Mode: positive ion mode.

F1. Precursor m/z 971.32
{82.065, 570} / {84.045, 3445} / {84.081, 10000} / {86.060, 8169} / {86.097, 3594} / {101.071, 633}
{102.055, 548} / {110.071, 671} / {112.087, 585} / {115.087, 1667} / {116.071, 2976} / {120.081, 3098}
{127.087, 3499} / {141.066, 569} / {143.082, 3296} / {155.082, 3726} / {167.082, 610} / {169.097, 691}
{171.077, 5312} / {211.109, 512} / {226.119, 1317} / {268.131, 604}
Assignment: Fragments with one fitting formula: 171.077 C7H11N2O3+, 169.097 C8H13N2O2+, 167.082 C8H11N2O2+, 155.082 C7H11N2O2+, 143.082 C6H11N2O2+, 141.066 C6H9N2O2+, 127.087 C6H11N2O+, 120.081 C8H10N+, 116.071 C5H10NO2+, 115.087 C5H11N2O+, 112.087 C5H10N3+, 110.071 C5H8N3+, 102.055 C4H8NO2+, 101.071 C4H9N2O+, 86.097 C5H12N+, 86.060 C4H8NO+, 84.081 C5H10N+, 84.045 C4H6NO+, 82.065 C5H8N+. tR 468 s.

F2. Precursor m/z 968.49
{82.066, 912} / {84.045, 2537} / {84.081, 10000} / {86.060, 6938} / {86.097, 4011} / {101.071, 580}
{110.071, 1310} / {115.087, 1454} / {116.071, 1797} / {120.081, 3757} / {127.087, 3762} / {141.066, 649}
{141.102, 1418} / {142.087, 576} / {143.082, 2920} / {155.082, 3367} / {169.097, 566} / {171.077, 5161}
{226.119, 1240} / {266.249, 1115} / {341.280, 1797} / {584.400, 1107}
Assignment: Fragments with one fitting formula: 171.077 C7H11N2O3+, 169.097 C8H13N2O2+, 155.082 C7H11N2O2+, 143.082 C6H11N2O2+, 142.087 C7H12NO2+, 141.102 C7H13N2O+, 141.066 C6H9N2O2+, 127.087 C6H11N2O+, 120.081 C8H10N+, 116.071 C5H10NO2+, 115.087 C5H11N2O+, 110.071 C5H8N3+, 101.071 C4H9N2O+, 86.097 C5H12N+, 86.060 C4H8NO+, 84.081 C5H10N+, 84.045 C4H6NO+, 82.066 C5H8N+. tR 470 s.

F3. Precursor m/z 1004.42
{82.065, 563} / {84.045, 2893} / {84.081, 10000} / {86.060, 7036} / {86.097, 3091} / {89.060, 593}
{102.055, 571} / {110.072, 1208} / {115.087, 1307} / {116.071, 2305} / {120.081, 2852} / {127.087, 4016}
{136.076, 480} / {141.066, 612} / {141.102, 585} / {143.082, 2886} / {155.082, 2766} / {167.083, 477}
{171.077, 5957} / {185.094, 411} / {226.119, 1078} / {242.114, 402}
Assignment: Fragments with one fitting formula: 171.077 C7H11N2O3+, 155.082 C7H11N2O2+, 143.082 C6H11N2O2+, 141.102 C7H13N2O+, 141.066 C6H9N2O2+, 127.087 C6H11N2O+, 120.081 C8H10N+, 116.071 C5H10NO2+, 115.087 C5H11N2O+, 110.072 C5H8N3+, 102.055 C4H8NO2+, 89.060 C4H9O2+, 86.097 C5H12N+, 86.060 C4H8NO+, 84.081 C5H10N+, 84.045 C4H6NO+, 82.065 C5H8N+. tR 475 s.

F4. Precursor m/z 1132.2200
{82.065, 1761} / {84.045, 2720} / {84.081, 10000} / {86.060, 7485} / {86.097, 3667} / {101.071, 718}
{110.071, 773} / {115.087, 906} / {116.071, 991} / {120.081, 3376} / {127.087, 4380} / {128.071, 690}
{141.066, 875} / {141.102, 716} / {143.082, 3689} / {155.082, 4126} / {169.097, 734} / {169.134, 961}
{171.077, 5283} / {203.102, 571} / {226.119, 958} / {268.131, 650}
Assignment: Fragments with one fitting formula: 171.077 C7H11N2O3+, 169.134 C9H17N2O+, 155.082 C7H11N2O2+, 143.082 C6H11N2O2+, 141.102 C7H13N2O+, 141.066 C6H9N2O2+, 128.071 C6H10NO2+, 127.087 C6H11N2O+, 120.081 C8H10N+, 116.071 C5H10NO2+, 115.087 C5H11N2O+, 110.071 C5H8N3+, 101.071 C4H9N2O+, 86.097 C5H12N+, 86.060 C4H8NO+, 84.081 C5H10N+, 84.045 C4H6NO+, 82.065 C5H8N+. tR 476 s.

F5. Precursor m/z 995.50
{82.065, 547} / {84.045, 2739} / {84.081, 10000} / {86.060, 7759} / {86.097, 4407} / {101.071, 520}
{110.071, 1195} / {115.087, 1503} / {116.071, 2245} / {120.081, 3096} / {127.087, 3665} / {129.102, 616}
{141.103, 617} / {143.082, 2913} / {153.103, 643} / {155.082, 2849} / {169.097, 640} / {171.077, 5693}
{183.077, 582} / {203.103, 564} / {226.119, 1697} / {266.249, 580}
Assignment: Fragments with one fitting formula: 171.077 C7H11N2O3+, 169.097 C8H13N2O2+, 155.082 C7H11N2O2+, 143.082 C6H11N2O2+, 141.103 C7H13N2O+, 129.102 C6H13N2O+, 127.087 C6H11N2O+, 120.081 C8H10N+, 116.071 C5H10NO2+, 115.087 C5H11N2O+, 110.071 C5H8N3+, 101.071 C4H9N2O+, 86.097 C5H12N+, 86.060 C4H8NO+, 84.081 C5H10N+, 84.045 C4H6NO+, 82.065 C5H8N+. tR 479 s.

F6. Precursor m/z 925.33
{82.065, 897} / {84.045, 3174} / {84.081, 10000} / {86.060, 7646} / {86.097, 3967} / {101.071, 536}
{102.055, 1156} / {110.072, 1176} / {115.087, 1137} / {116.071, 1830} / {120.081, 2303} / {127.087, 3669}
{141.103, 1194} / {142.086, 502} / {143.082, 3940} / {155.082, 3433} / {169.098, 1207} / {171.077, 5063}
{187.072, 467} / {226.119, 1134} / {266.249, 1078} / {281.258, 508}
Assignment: Fragments with one fitting formula: 171.077 C7H11N2O3+, 169.098 C8H13N2O2+, 155.082 C7H11N2O2+, 143.082 C6H11N2O2+, 142.086 C7H12NO2+, 141.103 C7H13N2O+, 127.087 C6H11N2O+, 120.081 C8H10N+, 116.071 C5H10NO2+, 115.087 C5H11N2O+, 110.072 C5H8N3+, 102.055 C4H8NO2+, 101.071 C4H9N2O+, 86.097 C5H12N+, 86.060 C4H8NO+, 84.081 C5H10N+, 84.045 C4H6NO+, 82.065 C5H8N+. tR 483 s.

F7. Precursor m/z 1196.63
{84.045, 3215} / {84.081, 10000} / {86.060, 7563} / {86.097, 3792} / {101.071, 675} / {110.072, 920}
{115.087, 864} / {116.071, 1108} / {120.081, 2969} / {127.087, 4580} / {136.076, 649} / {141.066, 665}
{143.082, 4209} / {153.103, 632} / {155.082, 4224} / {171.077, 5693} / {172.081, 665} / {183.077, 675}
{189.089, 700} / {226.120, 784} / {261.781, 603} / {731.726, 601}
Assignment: Fragments with one fitting formula: 171.077 C7H11N2O3+, 155.082 C7H11N2O2+, 153.103 C8H13N2O+, 143.082 C6H11N2O2+, 141.066 C6H9N2O2+, 136.076 C8H10NO+, 127.087 C6H11N2O+, 120.081 C8H10N+, 116.071 C5H10NO2+, 115.087 C5H11N2O+, 110.072 C5H8N3+, 101.071 C4H9N2O+, 86.097 C5H12N+, 86.060 C4H8NO+, 84.081 C5H10N+, 84.045 C4H6NO+. tR 493 s.

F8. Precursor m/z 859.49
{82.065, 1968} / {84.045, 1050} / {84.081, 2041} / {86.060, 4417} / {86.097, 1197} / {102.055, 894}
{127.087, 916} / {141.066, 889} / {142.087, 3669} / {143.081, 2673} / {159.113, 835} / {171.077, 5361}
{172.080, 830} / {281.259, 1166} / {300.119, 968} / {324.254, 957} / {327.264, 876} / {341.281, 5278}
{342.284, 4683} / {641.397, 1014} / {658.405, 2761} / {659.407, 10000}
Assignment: Fragments with one fitting formula: 171.077 C7H11N2O3+, 159.113 C7H15N2O2+, 143.081 C6H11N2O2+, 142.087 C7H12NO2+, 141.066 C6H9N2O2+, 127.087 C6H11N2O+, 102.055 C4H8NO2+, 86.097 C5H12N+, 86.060 C4H8NO+, 84.081 C5H10N+, 84.045 C4H6NO+, 82.065 C5H8N+. tR 496 s.

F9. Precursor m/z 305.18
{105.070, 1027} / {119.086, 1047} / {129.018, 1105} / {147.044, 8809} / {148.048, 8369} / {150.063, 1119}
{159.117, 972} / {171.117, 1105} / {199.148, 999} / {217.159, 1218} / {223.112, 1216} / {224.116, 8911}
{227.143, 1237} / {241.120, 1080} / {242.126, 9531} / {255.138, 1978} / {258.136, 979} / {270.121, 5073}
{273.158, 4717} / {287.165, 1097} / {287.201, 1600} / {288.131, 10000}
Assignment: Fragments with one fitting formula: 171.117 C13H15+, 159.117 C12H15+, 119.086 C9H11+, 105.070 C8H9+. tR 502 s.

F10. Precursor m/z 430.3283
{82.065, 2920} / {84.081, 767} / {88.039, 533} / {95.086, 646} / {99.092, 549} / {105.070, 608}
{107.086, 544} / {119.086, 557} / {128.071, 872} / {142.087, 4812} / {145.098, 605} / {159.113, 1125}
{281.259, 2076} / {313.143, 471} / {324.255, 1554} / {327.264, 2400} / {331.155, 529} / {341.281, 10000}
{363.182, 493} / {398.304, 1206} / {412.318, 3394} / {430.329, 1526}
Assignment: Fragments with one fitting formula: 159.113 C7H15N2O2+, 142.087 C7H12NO2+, 128.071 C6H10NO2+, 119.086 C9H11+, 107.086 C8H11+, 105.070 C8H9+, 99.092 C5H11N2+, 95.086 C7H11+, 88.039 C3H6NO2+, 84.081 C5H10N+, 82.065 C5H8N+. tR 504 s.

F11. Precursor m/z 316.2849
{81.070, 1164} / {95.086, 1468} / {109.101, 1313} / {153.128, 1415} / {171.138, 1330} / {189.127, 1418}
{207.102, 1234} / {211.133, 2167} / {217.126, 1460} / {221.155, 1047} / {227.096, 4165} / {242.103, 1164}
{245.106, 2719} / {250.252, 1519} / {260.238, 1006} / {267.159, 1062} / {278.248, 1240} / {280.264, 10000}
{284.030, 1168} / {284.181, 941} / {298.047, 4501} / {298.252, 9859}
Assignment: Fragments with one fitting formula: 171.138 C10H19O2+, 109.101 C8H13+, 95.086 C7H11+, 81.070 C6H9+. tR 538 s.

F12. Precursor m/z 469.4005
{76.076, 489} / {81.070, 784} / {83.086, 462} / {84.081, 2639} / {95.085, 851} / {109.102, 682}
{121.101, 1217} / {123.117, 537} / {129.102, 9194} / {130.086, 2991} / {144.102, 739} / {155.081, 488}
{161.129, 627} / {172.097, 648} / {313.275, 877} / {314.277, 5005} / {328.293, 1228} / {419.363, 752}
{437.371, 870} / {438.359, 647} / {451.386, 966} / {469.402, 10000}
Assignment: Fragments with one fitting formula: 172.097 C8H14NO3+, 161.129 C7H17N2O2+, 155.081 C7H11N2O2+, 144.102 C7H14NO2+, 130.086 C6H12NO2+, 129.102 C6H13N2O+, 123.117 C9H15+, 121.101 C9H13+, 109.102 C8H13+, 95.085 C7H11+, 84.081 C5H10N+, 83.086 C6H11+, 81.070 C6H9+, 76.076 C3H10NO+. tR 614 s.

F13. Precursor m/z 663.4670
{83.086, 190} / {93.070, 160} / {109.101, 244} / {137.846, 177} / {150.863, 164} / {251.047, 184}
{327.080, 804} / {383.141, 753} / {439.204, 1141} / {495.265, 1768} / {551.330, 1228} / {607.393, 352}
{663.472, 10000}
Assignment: Fragments with one fitting formula: 109.101 C8H13+, 93.070 C7H9+, 83.086 C6H11+. tR 664 s.

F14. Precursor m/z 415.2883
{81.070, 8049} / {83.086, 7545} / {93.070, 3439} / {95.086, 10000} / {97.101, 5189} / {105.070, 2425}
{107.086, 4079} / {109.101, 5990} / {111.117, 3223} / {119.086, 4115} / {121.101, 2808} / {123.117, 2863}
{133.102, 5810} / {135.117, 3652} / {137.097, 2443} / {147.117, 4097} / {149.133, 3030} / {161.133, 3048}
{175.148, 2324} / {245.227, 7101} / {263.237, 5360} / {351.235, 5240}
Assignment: Fragments with one fitting formula: 161.133 C12H17+, 149.133 C11H17+, 147.117 C11H15+, 137.097 C9H13O+, 135.117 C10H15+, 133.102 C10H13+, 123.117 C9H15+, 121.101 C9H13+, 119.086 C9H11+, 111.117 C8H15+, 109.101 C8H13+, 107.086 C8H11+, 105.070 C8H9+, 97.101 C7H13+, 95.086 C7H11+, 93.070 C7H9+, 83.086 C6H11+, 81.070 C6H9+. tR 690 s.

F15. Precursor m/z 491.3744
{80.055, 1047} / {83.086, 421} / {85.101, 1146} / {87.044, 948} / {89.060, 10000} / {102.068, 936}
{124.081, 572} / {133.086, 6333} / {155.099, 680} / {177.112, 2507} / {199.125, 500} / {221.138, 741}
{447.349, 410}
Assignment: Fragments with one fitting formula: 133.086 C6H13O3+, 89.060 C4H9O2+, 87.044 C4H7O2+, 85.101 C6H13+. tR 703 s.

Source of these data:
Source given for the study: environmental samples
Mass spectrometer: Q Exactive
Run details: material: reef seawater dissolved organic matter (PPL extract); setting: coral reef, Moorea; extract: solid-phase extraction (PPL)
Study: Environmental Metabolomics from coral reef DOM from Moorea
